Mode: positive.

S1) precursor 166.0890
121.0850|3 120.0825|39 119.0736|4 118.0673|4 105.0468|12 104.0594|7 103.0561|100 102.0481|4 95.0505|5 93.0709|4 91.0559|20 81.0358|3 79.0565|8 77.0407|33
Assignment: Tentative composition C9H12NO2+. Some main peaks are unassigned, so the spectrum may be mixed. Elutes at 0.5 min.

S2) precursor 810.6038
810.5988|16(C46H85NO8P+ (precursor)) 185.0797|10 184.0761|100(C12H10NO+)
Assignment: Likely formula C46H84NO8P ([M+H]+, ion C46H85NO8P+). Likely class: Glycerophospholipids. (p = 0.94). Elutes at 6.1 min.

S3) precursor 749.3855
749.3831|100(C34H53N8O11+ (precursor)) 489.2334|34 461.2393|43 433.2484|16 418.1920|50(C16H28N5O8+) 332.1964|37(C18H26N3O3+) 315.1326|10 289.1521|18 261.1634|35(C20H21+) 258.1114|21(C15H16NO3+) 234.1693|10(C11H24NO4+) 233.1667|18 201.0875|10 129.0536|11(C6H9O3+)
Assignment: Likely formula C34H52N8O11 ([M+H]+, ion C34H53N8O11+). A better scan would help confirm this. (p = 0.71). Elutes at 3.2 min.

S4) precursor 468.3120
468.3074|4(C22H47NO7P+ (precursor)) 450.2979|3 392.2300|2 285.2439|5(C17H33O3+) 185.0783|5 184.0752|100(C12H10NO+) 166.0638|2 125.0011|9 104.1086|29 86.0989|11
Assignment: Tentative composition C22H47NO7P+. This spectrum alone may not be enough to confirm it. (p = 0.56). Elutes at 6.0 min.

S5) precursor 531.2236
531.2218|63(C26H36NaO10+ (precursor)) 485.2174|15 356.1935|27 355.1896|100 310.1918|4 309.1825|49(C19H26NaO2+) 199.0226|10(C8H7O6+) 183.0365|3 181.0131|3
Assignment: Likely formula C26H36O10 ([M+Na]+, ion C26H36NaO10+). (p = 0.90). Elutes at 5.4 min.

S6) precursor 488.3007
488.2990|100(C26H43NNaO6+ (precursor)) 471.2979|3(C26H42NNaO5+•) 470.2889|8(C26H41NNaO5+) 414.2759|5 413.2667|16(C24H38NaO4+) 412.2907|3 377.8404|3 292.9309|3 261.9067|3
Assignment: [M+Na]+ of C26H43NO6; probably glycocholic acid, CC(CCC(=O)NCC(=O)O)C1CCC2C3C(O)CC4CC(O)CCC4(C)C3CC(O)C12C or a near isomer. (p = 0.72). Elutes at 4.8 min.
Chance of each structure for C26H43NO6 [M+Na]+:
  0.13 CC(CCC(=O)NCC(=O)O)C1CCC2C3CC(O)C4CC(O)CCC4(C)C3CC(O)C12C
  0.05 glycohyocholic acid, CC(CCC(=O)NCC(=O)O)C1CCC2C3C(O)C(O)C4CC(O)CCC4(C)C3CCC12C
  0.05 CC(CCC(=O)NCC(=O)O)C1CCC2C3(O)CCC4CC(O)CCC4(C)C3CC(O)C12C
  0.04 glycocholic acid, CC(CCC(=O)NCC(=O)O)C1CCC2C3C(O)CC4CC(O)CCC4(C)C3CC(O)C12C
  0.73 not listed

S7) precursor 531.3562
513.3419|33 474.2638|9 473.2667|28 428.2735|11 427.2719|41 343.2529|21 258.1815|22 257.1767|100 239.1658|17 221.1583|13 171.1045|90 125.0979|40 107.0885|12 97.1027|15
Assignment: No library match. Formula: undetermined. Neutral losses: H2O to 513.3419. Elutes at 6.6 min.

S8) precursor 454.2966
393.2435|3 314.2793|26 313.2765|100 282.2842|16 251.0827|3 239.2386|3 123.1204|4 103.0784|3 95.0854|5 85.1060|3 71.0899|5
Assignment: Ion formula C21H45NO7P+; adduct and structure open. A better scan would help confirm this. Elutes at 6.5 min.

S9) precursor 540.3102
540.3088|6(C26H48NNaO7P+ (precursor)) 482.2484|12 481.2339|63(C23H39NaO7P+) 335.2609|7 185.0786|6 184.0758|100(C12H10NO+) 146.9842|9(C4H4O4P+) 124.9987|7 104.1091|59 80.9531|5
Assignment: Tentative composition C26H48NNaO7P+. (p = 0.63). Elutes at 6.1 min.

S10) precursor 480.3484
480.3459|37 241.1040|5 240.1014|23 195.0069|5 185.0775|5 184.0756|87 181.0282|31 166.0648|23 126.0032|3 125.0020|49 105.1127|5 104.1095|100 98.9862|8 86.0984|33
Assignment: Ion formula C24H51NO6P+; adduct and structure open. Elutes at 6.6 min.

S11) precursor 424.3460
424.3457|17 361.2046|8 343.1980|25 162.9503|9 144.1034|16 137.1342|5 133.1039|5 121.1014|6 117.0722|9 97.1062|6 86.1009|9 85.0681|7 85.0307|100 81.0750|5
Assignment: Ion formula C25H46NO4+; adduct and structure open. A better scan would help confirm this. Some main peaks are unassigned, so the spectrum may be mixed. Elutes at 6.6 min.

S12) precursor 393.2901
378.2685|6 377.2624|17 376.2590|100(C21H34N3O3+) 303.1863|9 302.1878|15(C19H26O3+•) 293.1912|5 292.2026|14(C16H26N3O2+) 276.1798|7 219.1113|6(C12H15N2O2+) 218.1304|6 213.1672|6 209.1316|12(C16H17+) 208.1460|8 85.0281|6(C4H5O2+)
Assignment: [M+NH4]+ of C21H33N3O3; best candidate, uncertain: CC(C)(C)C(=O)Nc1cc(NC(=O)C(C)(C)C)cc(NC(=O)C(C)(C)C)c1. Likely class: Benzene and substituted derivatives. (p = 0.65). Elutes at 5.6 min.
Chance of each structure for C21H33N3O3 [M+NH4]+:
  0.65 CC(C)(C)C(=O)Nc1cc(NC(=O)C(C)(C)C)cc(NC(=O)C(C)(C)C)c1
  0.05 N-[3,5-bis(2-methylbutanoylamino)phenyl]-2-methylbutanamide, CCC(C)C(=O)Nc1cc(NC(=O)C(C)CC)cc(NC(=O)C(C)CC)c1
  0.30 not listed

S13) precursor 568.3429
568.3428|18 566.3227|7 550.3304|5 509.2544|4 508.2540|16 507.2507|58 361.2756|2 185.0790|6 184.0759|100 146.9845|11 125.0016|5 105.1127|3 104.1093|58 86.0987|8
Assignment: Likely the lipid LPC 22:6 (C30H50NO7P, [M+H]+). Elutes at 6.4 min.

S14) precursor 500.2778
458.2379|24 457.2341|100(C21H39NaO7P+) 439.2216|13(C21H37NaO6P+) 362.2808|9 361.2776|29 337.2752|22(C21H37O3+) 195.0057|18 173.1346|11 171.1058|12 147.1180|8 129.0578|8 119.0867|11 109.1036|13 93.0720|9
Assignment: Likely formula C23H44NO7P ([M+Na]+, ion C23H44NNaO7P+). Likely class: Glycerophospholipids. (p = 0.95). Elutes at 6.3 min.

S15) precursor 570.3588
570.3563|11(C30H53NO7P+ (precursor)) 552.3546|3 509.2658|5 185.0784|4 184.0760|100(C12H10NO+) 125.0025|4 105.1128|3 104.1091|34 86.0986|8
Assignment: Likely formula C30H52NO7P ([M+H]+, ion C30H53NO7P+). A better scan would help confirm this. (p = 0.92). Elutes at 6.5 min.

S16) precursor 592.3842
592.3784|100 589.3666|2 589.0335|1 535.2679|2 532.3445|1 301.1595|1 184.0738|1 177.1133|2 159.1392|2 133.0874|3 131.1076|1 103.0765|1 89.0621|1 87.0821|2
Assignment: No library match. Formula: undetermined. Fragments with one fitting formula: 131.1076 C7H15O2+. Elutes at 6.6 min.

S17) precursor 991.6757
991.6708|39(C48H101N2O14P2+ (precursor)) 599.4415|3 518.3227|4 498.3482|4 497.3454|26 496.3423|100 478.3334|3 184.0753|4(C12H10NO+) 104.1091|6
Assignment: Tentative composition C48H101N2O14P2+. (p = 0.82). Elutes at 6.5 min.

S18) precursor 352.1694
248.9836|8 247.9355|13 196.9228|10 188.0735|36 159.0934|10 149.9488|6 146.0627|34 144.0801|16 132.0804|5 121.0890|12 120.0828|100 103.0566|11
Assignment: Tentative composition C20H22N3O3+. A better scan would help confirm this. Some main peaks are unassigned, so the spectrum may be mixed. Elutes at 3.4 min.

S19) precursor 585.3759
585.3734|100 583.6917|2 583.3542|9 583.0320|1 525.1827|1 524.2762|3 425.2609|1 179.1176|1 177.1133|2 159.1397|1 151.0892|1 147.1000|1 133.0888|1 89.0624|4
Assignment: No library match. Formula: undetermined. Elutes at 6.5 min.

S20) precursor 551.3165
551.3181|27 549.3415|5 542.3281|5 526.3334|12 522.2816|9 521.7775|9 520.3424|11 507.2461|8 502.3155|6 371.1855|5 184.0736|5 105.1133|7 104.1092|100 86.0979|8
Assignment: Ion formula C30H48O7P+; adduct and structure open. Another ion of the same compound would help confirm this. Some main peaks are unassigned, so the spectrum may be mixed. Elutes at 6.4 min.

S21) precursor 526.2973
523.3495|21 481.2374|23(C25H38O7P+) 385.2744|25(C25H37O3+) 297.1667|25 229.1459|9 187.0802|8 186.0809|78 185.0783|58 184.0754|100(C12H10NO+) 125.0014|9 106.1159|10 105.1144|11 104.1094|51 86.0984|19
Assignment: Tentative composition C27H45NO7P+. (p = 0.78). Elutes at 6.4 min.

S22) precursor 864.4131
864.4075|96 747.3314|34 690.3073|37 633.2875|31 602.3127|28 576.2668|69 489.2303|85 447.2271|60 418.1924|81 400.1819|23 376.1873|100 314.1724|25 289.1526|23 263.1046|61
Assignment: Tentative composition C38H58N9O14+. (p = 0.69). Elutes at 3.4 min.
Chance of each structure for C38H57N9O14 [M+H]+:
  0.15 CC(C)CC(NC(=O)C(Cc1ccccc1)NC(=O)C(N)CC(=O)O)C(=O)NC(C)C(=O)NC(CCC(=O)O)C(=O)NCC(=O)NCC(=O)NCC(=O)NC(C(=O)O)C(C)C (in silico)
  0.85 not listed

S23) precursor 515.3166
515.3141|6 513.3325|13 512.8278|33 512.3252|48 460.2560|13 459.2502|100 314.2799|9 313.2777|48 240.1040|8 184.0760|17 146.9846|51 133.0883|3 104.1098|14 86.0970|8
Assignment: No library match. Formula: undetermined. Neutral losses: C4H8 to 459.2502. Fragments with one fitting formula: 86.0970 C5H12N+. Elutes at 6.5 min.

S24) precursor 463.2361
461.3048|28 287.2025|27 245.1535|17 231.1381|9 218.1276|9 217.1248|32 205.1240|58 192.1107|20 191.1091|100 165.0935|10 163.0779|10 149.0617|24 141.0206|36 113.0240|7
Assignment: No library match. Formula: undetermined. Neutral losses: C6H8O6 to 287.2025. Fragments with one fitting formula: 113.0240 C5H5O3+. Elutes at 5.4 min.

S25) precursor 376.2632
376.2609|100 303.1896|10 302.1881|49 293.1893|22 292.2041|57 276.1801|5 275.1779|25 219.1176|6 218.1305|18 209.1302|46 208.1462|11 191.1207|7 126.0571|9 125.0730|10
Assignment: Ion formula C21H34N3O3+; adduct and structure open. Elutes at 5.6 min.

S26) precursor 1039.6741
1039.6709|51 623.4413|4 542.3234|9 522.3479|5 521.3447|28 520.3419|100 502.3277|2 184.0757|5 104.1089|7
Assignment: Tentative composition C52H101N2O14P2+. Another ion of the same compound would help confirm this. Some main peaks are unassigned, so the spectrum may be mixed. Elutes at 6.4 min.

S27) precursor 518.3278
518.3236|12(C26H49NO7P+ (precursor)) 500.3150|5(C26H47NO6P+) 457.2323|3 449.2551|3 311.2570|5(C19H35O3+) 185.0784|7 184.0752|100(C12H10NO+) 181.0306|3 166.0679|4 146.9826|6 125.0016|5 105.1112|5 104.1089|25 86.0984|8
Assignment: Tentatively the lipid LPC 18:3 (C26H48NO7P, [M+H]+). A better scan would help confirm this. (p = 0.70). Elutes at 6.1 min.

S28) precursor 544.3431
544.3417|16(C28H51NO7P+ (precursor)) 542.3257|3 526.3313|5(C28H49NO6P+) 484.2537|6 483.2506|26 337.2778|3 258.1135|3 185.0789|7 184.0760|100(C12H10NO+) 146.9842|5(C4H4O4P+) 125.0023|6 104.1093|41 86.0988|8
Assignment: Ion formula C28H51NO7P+; adduct and structure open. Likely class: Glycerophospholipids. A better scan would help confirm this. (p = 0.98). Elutes at 6.4 min.

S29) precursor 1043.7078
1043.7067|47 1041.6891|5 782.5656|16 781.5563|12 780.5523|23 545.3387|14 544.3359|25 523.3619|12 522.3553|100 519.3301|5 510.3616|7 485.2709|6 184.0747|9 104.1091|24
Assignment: Ion formula C52H105N2O14P2+; adduct and structure open. A better scan would help confirm this. Some main peaks are unassigned, so the spectrum may be mixed. Elutes at 6.6 min.

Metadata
Organism or sample type: Homo sapiens
Mass spectrometer: maXis
Preparation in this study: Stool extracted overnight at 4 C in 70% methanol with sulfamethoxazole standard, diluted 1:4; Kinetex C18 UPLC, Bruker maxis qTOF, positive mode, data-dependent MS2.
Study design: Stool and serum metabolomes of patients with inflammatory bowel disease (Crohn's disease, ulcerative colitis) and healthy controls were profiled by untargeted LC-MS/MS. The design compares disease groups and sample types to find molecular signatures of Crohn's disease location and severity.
Clinical group: inflammatory bowel disease
Material: blood serum
Project: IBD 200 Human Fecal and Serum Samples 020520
Tags: human, fecal, IBD
